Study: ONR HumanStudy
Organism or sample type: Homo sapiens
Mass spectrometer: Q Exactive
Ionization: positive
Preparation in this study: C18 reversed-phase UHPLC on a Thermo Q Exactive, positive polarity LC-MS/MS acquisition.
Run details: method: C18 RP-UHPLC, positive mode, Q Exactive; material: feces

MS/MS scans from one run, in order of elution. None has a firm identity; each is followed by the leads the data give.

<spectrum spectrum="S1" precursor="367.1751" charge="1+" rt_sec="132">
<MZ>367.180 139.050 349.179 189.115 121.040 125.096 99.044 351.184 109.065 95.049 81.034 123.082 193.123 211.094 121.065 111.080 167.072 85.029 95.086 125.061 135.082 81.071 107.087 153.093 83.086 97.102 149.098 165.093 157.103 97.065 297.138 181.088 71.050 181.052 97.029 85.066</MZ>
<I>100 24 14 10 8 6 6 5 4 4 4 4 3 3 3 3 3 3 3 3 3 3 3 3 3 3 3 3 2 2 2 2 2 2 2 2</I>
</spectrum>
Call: Small ions: 125.061 C7H9O2+, 107.087 C8H11+, 97.102 C7H13+, 95.086 C7H11+, 83.086 C6H11+, 81.071 C6H9+. Formula: undetermined. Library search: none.

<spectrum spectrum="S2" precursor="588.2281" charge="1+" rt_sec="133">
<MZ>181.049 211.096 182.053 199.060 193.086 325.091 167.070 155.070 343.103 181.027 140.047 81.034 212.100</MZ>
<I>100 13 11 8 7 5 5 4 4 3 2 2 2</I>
<assignment>"C9H9O4+" "C11H15O4+" "" "C9H11O5+" "C11H13O3+" "C15H17O8+" "C9H11O3+" "C8H11O3+" "C15H19O9+" "" "" "" ""</assignment>
</spectrum>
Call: Ion C26H38NO14+, likely [M+NH4]+ of C26H34O14; structure open.

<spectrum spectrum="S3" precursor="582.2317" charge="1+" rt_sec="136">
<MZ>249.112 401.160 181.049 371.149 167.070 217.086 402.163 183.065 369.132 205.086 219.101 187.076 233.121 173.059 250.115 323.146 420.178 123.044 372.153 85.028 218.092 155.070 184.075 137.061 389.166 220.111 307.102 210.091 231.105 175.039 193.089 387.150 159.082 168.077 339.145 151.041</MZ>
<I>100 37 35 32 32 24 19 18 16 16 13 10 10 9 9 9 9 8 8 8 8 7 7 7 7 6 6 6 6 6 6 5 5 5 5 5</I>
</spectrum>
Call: Ranked ion formulas (unconfirmed): C31H36NO10+ (score 0.15, explains 96%). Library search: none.

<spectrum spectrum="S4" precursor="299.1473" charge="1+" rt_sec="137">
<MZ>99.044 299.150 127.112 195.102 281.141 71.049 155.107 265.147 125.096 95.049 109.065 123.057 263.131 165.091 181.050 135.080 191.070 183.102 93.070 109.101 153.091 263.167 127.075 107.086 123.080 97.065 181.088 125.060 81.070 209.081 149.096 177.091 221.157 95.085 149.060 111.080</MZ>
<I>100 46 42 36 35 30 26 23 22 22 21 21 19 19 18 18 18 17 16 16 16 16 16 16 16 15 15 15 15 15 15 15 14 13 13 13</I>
<assignment>"C5H7O2+" "precursor" "C8H15O+ loss of C7H8O5" "C11H15O3+ loss of C4H8O3" "C15H21O5+ loss of H2O" "C4H7O+" "C9H15O2+ loss of C6H8O4" "" "" "C6H7O+" "C7H9O+ loss of C8H14O5" "" "" "C10H13O2+ loss of C5H10O4" "C9H9O4+ loss of C6H14O2" "" "" "C10H15O3+ loss of C5H8O3" "C7H9+" "C8H13+ loss of C7H10O6" "C9H13O2+ loss of C6H10O4" "" "C7H11O2+ loss of C8H12O4" "C8H11+ loss of C7H12O6" "" "C6H9O+" "" "C7H9O2+ loss of C8H14O4" "C6H9+" "C11H13O4+ loss of C4H10O2" "C10H13O+ loss of C5H10O5" "C11H13O2+ loss of C4H10O4" "" "C7H11+" "C9H9O2+ loss of C6H14O4" "C7H11O+ loss of C8H12O5"</assignment>
</spectrum>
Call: Ion C15H23O6+, likely [M+H]+ of C15H22O6; structure open.

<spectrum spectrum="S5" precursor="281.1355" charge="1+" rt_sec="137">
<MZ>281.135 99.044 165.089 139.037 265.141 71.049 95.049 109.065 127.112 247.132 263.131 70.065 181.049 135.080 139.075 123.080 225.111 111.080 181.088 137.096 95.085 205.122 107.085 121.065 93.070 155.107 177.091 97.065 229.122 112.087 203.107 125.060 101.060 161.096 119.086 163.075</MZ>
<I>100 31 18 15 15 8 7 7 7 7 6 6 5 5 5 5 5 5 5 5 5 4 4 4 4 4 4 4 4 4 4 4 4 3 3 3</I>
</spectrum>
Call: Small ions: 70.065 C4H8N+. Formula: undetermined. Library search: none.

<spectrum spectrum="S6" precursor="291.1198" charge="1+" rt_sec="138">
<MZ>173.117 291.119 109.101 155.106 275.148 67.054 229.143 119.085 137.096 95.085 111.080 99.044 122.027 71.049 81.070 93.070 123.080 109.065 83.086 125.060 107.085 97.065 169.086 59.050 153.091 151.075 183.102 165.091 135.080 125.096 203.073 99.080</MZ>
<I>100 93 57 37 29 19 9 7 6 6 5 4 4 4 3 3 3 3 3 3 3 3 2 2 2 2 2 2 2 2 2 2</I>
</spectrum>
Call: Small ions: 67.054 C5H7+. Ranked ion formulas (unconfirmed): C16H19O5+ (score 0.16, explains 84%); C11H19N2O7+ (score 0.10, explains 84%). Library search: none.

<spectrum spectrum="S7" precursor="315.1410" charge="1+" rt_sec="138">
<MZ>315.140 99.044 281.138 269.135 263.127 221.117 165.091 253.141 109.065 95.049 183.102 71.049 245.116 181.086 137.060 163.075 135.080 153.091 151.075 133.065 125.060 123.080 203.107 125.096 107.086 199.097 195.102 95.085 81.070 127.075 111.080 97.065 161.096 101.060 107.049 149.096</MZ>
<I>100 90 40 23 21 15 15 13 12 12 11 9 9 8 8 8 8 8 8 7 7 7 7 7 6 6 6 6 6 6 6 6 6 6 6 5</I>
<assignment>"precursor" "C5H7O2+" "" "" "" "C13H17O3+ loss of C2H6O4" "C10H13O2+ loss of C5H10O5" "C14H21O4+ loss of CH2O3" "C7H9O+" "C6H7O+" "C10H15O3+ loss of C5H8O4" "C4H7O+" "" "C10H13O3+ loss of C5H10O4" "C8H9O2+ loss of C7H14O5" "C10H11O2+ loss of C5H12O5" "" "C9H13O2+ loss of C6H10O5" "C9H11O2+ loss of C6H12O5" "C9H9O+ loss of C6H14O6" "C7H9O2+ loss of C8H14O5" "" "C13H15O2+ loss of C2H8O5" "" "C8H11+" "C10H15O4+ loss of C5H8O3" "C11H15O3+ loss of C4H8O4" "C7H11+" "C6H9+" "C7H11O2+ loss of C8H12O5" "C7H11O+" "C6H9O+" "C11H13O+ loss of C4H10O6" "C5H9O2+" "C7H7O+" "C10H13O+ loss of C5H10O6"</assignment>
</spectrum>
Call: Ion C15H23O7+, likely [M+H]+ of C15H22O7; structure open. This scan alone may not settle the call.
Ranked candidates for C15H22O7 [M+H]+: 0.28 [(2S,3R,4R,5R)-2,3,4,5,6-pentahydroxyhexyl] 4-ethylbenzoate, CCc1ccc(C(=O)OCC(O)C(O)C(O)C(O)CO)cc1; 0.72 other

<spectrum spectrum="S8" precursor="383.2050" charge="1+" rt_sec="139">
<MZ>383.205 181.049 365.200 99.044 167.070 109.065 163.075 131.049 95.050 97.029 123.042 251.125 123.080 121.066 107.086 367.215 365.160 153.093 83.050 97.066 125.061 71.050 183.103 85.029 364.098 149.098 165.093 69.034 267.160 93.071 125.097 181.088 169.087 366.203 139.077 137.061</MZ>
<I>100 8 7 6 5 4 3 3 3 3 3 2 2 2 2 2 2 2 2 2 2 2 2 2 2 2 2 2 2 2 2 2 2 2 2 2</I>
<assignment>"precursor" "C9H9O4+" "" "C5H7O2+" "C9H11O3+" "C7H9O+" "C10H11O2+" "C9H7O+" "C6H7O+" "C5H5O2+" "" "C12H20NaO4+ loss of C6H12O3" "" "C8H9O+" "C8H11+" "" "" "" "C5H7O+" "C6H9O+" "C7H9O2+" "C4H7O+" "C10H15O3+" "C4H5O2+" "" "C10H13O+" "" "C4H5O+" "C15H23O4+ loss of C3H9NaO3" "C7H9+" "" "C10H13O3+" "C9H13O3+" "" "C8H11O2+" "C8H9O2+"</assignment>
</spectrum>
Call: Ion formula probably C18H32NaO7+.

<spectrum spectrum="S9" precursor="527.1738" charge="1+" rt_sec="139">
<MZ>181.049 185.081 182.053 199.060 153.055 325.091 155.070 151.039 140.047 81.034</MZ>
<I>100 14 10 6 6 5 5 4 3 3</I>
<assignment>"C9H9O4+" "C9H13O4+" "" "C9H11O5+" "C8H9O3+" "C15H17O8+" "C8H11O3+" "" "" ""</assignment>
</spectrum>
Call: Tentatively COc1cc(C(=O)OCC2OC(Oc3cc(OC)c(OC)c(OC)c3)C(O)C(O)C2O)cc(OC)c1O or a related isomer (C24H30O13, [M+H]+).
Ranked candidates for C24H30O13 [M+H]+: 0.12 COc1cc(C(=O)OCC2OC(Oc3cc(OC)c(OC)c(OC)c3)C(O)C(O)C2O)cc(OC)c1O; 0.04 COc1cc(OC)c(OC2OC(COC(=O)c3cc(OC)c(O)c(OC)c3)C(O)C(O)C2O)c(OC)c1 (in silico); 0.84 other

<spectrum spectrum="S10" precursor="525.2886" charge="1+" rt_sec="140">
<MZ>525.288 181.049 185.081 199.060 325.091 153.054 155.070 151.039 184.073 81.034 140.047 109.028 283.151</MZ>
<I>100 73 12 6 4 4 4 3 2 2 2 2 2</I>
<assignment>"precursor" "C9H9O4+" "C9H13O4+" "C9H11O5+" "" "C8H9O3+" "C8H11O3+" "" "" "" "" "" ""</assignment>
</spectrum>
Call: [M+Na]+ of C22H46O12, probably undecaethylene glycol, OCCOCCOCCOCCOCCOCCOCCOCCOCCOCCOCCO. Another ion of the same compound would help confirm this.

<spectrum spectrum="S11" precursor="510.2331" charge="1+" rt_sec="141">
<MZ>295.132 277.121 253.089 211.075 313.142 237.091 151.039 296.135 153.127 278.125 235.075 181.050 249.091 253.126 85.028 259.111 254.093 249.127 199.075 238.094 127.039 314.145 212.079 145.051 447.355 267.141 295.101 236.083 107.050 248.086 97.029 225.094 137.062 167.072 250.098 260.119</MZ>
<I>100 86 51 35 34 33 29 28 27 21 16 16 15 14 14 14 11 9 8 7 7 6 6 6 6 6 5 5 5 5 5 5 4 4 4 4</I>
<assignment>"" "C19H17O2+" "" "C14H11O2+" "C19H21O4+ loss of C6H15NO6" "C16H13O2+" "C8H7O3+" "" "C10H17O+" "" "C16H11O2+" "C9H9O4+" "C17H13O2+" "C10H21O7+" "C4H5O2+" "C19H15O+" "" "C18H17O+" "C13H11O2+" "" "C6H7O3+" "" "" "" "" "C18H19O2+" "C11H19O9+" "" "C7H7O+" "" "C5H5O2+" "" "" "" "" ""</assignment>
</spectrum>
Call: The ion is C25H36NO10+.

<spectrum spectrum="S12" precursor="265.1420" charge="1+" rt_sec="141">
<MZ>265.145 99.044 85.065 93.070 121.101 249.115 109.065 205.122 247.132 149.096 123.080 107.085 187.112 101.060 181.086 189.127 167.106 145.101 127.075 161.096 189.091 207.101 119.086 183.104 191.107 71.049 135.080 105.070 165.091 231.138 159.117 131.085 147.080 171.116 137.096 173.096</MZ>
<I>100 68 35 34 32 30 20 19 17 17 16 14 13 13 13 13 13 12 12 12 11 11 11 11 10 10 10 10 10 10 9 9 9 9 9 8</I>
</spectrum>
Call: Neutral losses: H2O to 247.132, C2H4O2 to 205.122, C6H10O4 to 119.086. Ranked ion formulas (unconfirmed): C15H21O4+ (score 0.84, explains 94%). Under C15H21O4+: peaks explained: 247.132 C15H19O3+, 207.101 C12H15O3+, 205.122 C13H17O2+, 191.107 C12H15O2+, 189.127 C13H17O+, 189.091 C12H13O2+, 187.112 C13H15O+, 181.086 C10H13O3+, 173.096 C12H13O+, 171.116 C13H15+, 167.106 C10H15O2+, 165.091 C10H13O2+, 161.096 C11H13O+, 159.117 C12H15+, 149.096 C10H13O+, 147.080 C10H11O+, 145.101 C11H13+, 137.096 C9H13O+, 131.085 C10H11+, 127.075 C7H11O2+, 119.086 C9H11+, 109.065 C7H9O+, 107.085 C8H11+, 105.070 C8H9+, 101.060 C5H9O2+, 99.044 C5H7O2+, 93.070 C7H9+, 85.065 C5H9O+, 71.049 C4H7O+. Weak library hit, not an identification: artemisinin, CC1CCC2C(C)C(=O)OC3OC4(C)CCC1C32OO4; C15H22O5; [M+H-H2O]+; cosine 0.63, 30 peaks. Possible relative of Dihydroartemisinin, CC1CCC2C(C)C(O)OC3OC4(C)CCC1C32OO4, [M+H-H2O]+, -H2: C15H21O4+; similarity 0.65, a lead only.

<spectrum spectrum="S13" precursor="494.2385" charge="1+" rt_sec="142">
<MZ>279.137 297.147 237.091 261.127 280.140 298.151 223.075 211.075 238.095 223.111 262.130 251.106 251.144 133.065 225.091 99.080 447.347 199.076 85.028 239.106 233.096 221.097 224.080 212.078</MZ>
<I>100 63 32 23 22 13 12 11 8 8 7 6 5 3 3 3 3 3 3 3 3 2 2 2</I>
<assignment>"" "C19H21O3+ loss of C6H15NO6" "C16H13O2+" "C19H17O+" "" "" "C15H11O2+" "C14H11O2+" "" "C16H15O+" "" "C17H15O2+" "C18H19O+" "" "" "" "" "" "" "" "" "" "" ""</assignment>
</spectrum>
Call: The ion is C25H36NO9+.

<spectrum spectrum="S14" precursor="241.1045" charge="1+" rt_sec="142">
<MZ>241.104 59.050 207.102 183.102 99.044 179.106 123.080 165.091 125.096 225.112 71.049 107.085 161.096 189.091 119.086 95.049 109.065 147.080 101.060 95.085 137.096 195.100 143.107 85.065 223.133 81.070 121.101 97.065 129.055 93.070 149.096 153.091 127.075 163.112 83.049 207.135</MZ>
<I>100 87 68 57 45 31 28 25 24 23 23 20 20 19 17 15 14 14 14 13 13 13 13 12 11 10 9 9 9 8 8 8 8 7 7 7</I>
<assignment>"precursor" "C3H7O+ loss of C7H11NaO4" "" "C10H15O3+ loss of H3NaO2" "C5H7O2+ loss of C5H11NaO3" "" "" "C10H13O2+ loss of H5NaO3" "" "" "C4H7O+ loss of C6H11NaO4" "C8H11+ loss of C2H7NaO5" "" "" "C9H11+ loss of CH7NaO5" "C6H7O+ loss of C4H11NaO4" "C7H9O+ loss of C3H9NaO4" "C10H11O+ loss of H7NaO4" "C5H9O2+ loss of C5H9NaO3" "C7H11+ loss of C3H7NaO5" "C9H13O+ loss of CH5NaO4" "C9H16NaO3+ loss of CH2O2" "C8H15O2+ loss of C2H3NaO3" "C5H9O+ loss of C5H9NaO4" "" "C6H9+ loss of C4H9NaO5" "" "C6H9O+ loss of C4H9NaO4" "C6H9O3+ loss of C4H9NaO2" "C7H9+ loss of C3H9NaO5" "C10H13O+ loss of H5NaO4" "C9H13O2+ loss of CH5NaO3" "C7H11O2+ loss of C3H7NaO3" "" "C5H7O+ loss of C5H11NaO4" ""</assignment>
</spectrum>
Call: Ion formula probably C10H18NaO5+.

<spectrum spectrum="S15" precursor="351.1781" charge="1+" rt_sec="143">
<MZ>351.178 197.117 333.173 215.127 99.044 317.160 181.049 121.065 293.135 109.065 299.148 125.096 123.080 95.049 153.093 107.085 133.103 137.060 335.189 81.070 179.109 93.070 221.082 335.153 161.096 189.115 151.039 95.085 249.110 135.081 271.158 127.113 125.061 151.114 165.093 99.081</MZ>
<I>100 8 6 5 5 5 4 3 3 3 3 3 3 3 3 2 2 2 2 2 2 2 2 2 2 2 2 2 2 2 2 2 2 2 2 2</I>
<assignment>"precursor" "C11H17O3+ loss of C6H11NaO3" "" "" "C5H7O2+" "" "C9H9O4+ loss of C8H19NaO2" "C8H9O+" "C14H22NaO5+ loss of C3H6O" "C7H9O+" "" "" "" "C6H7O+" "" "C8H11+" "" "C8H9O2+" "" "C6H9+" "" "C7H9+" "" "" "C11H13O+ loss of C6H15NaO5" "" "C8H7O3+" "C7H11+" "" "" "" "C8H15O+" "C7H9O2+" "" "" "C6H11O+"</assignment>
</spectrum>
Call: Ion formula probably C17H28NaO6+.

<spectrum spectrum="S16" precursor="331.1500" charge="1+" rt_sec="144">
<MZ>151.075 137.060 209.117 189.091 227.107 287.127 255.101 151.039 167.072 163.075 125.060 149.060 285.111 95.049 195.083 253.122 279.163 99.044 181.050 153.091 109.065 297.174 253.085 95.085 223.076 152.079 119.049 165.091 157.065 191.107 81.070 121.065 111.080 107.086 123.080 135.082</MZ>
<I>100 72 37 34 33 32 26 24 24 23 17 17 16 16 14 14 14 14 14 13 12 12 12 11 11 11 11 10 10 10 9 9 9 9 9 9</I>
<assignment>"C9H11O2+ loss of C10H12O3" "C8H9O2+ loss of C11H14O3" "C12H17O3+ loss of C7H6O2" "C12H13O2+ loss of C7H10O3" "C15H15O2+ loss of C4H8O3" "C17H19O4+ loss of C2H4O" "C16H15O3+ loss of C3H8O2" "C8H7O3+ loss of C11H16O2" "" "C10H11O2+ loss of C9H12O3" "C7H9O2+" "C9H9O2+ loss of C10H14O3" "C17H17O4+ loss of C2H6O" "C6H7O+" "" "C17H17O2+ loss of C2H6O3" "" "C5H7O2+" "C9H9O4+ loss of C10H14O" "C9H13O2+ loss of C10H10O3" "C7H9O+" "" "C16H13O3+ loss of C3H10O2" "C7H11+" "" "" "C8H7O+" "C10H13O2+ loss of C9H10O3" "C11H9O+ loss of C8H14O4" "C12H15O2+ loss of C7H8O3" "C6H9+" "C8H9O+" "C7H11O+" "C8H11+" "" ""</assignment>
</spectrum>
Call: Ion formula probably C19H23O5+. This scan alone may not settle the call.
